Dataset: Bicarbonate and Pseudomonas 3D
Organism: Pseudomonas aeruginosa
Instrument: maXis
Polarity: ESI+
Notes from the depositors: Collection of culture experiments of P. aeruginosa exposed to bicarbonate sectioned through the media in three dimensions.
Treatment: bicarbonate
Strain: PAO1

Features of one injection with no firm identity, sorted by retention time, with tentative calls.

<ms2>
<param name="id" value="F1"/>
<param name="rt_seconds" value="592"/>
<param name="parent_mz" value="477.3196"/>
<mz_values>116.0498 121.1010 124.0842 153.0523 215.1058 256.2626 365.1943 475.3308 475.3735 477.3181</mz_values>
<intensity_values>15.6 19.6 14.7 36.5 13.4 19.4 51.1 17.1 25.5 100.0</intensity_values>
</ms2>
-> Tentative composition C26H46NaO6+. This scan alone may not settle the call.

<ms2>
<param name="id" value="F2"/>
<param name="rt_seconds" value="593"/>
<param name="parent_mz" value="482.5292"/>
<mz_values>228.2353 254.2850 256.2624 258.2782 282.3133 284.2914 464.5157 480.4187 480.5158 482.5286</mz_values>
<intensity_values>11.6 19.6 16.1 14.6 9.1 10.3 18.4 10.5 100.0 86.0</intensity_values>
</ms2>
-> The ion is C32H68NO+. This scan alone may not settle the call.

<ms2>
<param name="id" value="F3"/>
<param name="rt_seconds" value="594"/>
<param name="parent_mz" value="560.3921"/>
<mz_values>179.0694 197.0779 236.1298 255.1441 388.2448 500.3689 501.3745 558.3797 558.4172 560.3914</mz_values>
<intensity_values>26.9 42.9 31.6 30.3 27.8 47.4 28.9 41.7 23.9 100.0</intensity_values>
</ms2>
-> Ion C31H55NNaO6+, likely [M+Na]+ of C31H55NO6; structure open. This scan alone may not settle the call.
Peaks:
  179.0694 C10H11O3+
  197.0779 C8H14NaO4+
  388.2448 C21H35NNaO4+
  500.3689 C29H51NNaO4+ loss of C2H4O2
  501.3745 C29H52NNaO4+•
  560.3914 precursor

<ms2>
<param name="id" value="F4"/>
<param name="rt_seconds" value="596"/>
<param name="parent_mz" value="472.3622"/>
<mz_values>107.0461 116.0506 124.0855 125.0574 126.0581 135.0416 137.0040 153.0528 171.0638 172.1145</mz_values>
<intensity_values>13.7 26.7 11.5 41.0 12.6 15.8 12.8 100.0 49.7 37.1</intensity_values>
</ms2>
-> Tentative composition C26H50NO6+. Another ion of the same compound would help confirm this. Much of the strong signal is not assigned to this ion.

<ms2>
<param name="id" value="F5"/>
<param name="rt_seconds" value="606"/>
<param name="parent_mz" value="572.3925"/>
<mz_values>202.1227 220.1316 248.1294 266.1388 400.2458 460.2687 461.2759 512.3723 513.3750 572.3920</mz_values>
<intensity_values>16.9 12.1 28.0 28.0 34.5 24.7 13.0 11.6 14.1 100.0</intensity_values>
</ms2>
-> Neutral losses: C2H4O2 to 512.3723.

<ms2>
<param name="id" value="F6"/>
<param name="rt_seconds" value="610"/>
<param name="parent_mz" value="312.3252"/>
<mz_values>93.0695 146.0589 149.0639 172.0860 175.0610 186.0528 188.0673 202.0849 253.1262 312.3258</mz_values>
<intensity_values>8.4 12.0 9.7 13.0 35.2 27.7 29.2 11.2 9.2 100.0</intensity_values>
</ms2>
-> Tentative composition C20H42NO+. This scan alone may not settle the call.

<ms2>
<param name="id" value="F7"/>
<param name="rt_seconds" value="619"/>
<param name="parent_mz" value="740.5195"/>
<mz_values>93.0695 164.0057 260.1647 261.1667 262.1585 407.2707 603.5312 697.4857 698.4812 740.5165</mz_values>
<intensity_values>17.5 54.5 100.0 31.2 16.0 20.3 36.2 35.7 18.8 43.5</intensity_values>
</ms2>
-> Tentative composition C41H75NO8P+. This scan alone may not settle the call.

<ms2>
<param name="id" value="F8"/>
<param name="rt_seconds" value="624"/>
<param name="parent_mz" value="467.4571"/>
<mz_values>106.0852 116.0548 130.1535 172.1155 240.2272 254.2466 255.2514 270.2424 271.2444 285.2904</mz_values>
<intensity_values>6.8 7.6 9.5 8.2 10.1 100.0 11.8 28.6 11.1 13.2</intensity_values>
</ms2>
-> Tentative composition C29H59N2O2+.
Peaks:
  106.0852 C4H12NO2+
  254.2466 C16H32NO+
  270.2424 C16H32NO2+
  285.2904 C17H37N2O+
